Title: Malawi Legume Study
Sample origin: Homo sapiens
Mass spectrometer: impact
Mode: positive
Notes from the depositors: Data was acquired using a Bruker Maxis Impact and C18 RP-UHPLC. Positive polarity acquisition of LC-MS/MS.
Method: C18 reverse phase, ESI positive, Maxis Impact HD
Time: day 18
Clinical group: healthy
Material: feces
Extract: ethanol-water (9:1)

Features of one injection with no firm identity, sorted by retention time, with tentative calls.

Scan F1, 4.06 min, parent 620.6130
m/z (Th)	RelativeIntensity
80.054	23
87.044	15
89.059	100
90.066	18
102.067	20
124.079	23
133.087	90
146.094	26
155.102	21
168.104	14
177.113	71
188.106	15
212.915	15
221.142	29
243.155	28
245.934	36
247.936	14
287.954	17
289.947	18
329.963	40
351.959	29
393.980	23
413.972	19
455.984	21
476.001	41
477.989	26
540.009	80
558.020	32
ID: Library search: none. Formula: undetermined. Small ions: 89.059 C4H9O2+, 87.044 C4H7O2+.

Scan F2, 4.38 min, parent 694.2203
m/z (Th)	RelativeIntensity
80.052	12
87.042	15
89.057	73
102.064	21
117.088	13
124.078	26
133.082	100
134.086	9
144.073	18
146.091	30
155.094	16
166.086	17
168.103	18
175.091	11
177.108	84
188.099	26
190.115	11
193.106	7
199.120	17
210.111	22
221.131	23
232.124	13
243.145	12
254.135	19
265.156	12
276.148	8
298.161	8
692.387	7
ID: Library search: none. Formula: undetermined. Small ions: 168.103 C9H14NO2+, 146.091 C5H12N3O2+.

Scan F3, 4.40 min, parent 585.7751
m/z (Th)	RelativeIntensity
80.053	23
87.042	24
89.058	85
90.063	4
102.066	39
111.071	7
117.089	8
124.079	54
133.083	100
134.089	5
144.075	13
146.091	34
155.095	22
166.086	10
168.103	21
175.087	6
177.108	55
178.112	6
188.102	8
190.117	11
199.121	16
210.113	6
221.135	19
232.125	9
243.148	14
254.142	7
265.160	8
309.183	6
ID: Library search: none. Formula: undetermined. Small ions: 168.103 C9H14NO2+, 102.066 C3H8N3O+.

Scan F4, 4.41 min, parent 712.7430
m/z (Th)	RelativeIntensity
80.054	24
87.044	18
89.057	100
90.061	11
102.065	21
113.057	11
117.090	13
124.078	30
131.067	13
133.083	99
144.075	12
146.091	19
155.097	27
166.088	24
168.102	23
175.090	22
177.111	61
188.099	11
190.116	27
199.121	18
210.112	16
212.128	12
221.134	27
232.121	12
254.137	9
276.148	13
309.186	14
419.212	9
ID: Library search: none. Formula: undetermined. Small ions: 146.091 C5H12N3O2+, 87.044 C4H7O2+.

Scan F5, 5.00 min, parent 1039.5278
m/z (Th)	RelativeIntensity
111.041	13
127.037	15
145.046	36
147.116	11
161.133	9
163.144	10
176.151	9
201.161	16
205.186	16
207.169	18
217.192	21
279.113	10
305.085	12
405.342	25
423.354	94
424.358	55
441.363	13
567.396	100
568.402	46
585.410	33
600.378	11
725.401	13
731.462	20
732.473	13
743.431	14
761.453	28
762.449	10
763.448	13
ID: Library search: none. Formula: undetermined. Small ions: 163.144 C7H19N2O2+, 161.133 C12H17+.

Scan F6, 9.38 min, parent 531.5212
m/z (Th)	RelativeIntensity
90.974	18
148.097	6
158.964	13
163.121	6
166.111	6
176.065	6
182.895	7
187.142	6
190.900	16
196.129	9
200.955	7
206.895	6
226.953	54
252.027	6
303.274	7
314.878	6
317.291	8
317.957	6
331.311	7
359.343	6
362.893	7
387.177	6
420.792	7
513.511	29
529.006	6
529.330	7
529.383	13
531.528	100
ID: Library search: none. Formula: undetermined. Mass differences fit H2O to 513.511. Small ions: 148.097 C6H14NO3+.

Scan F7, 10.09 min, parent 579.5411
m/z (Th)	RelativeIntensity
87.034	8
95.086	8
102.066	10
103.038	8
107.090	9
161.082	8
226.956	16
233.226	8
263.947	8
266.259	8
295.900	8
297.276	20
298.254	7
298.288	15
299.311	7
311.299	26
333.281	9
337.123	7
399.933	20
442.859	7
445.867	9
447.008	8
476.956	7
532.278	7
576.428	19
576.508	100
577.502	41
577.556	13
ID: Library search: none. Formula: undetermined. Small ions: 95.086 C7H11+.
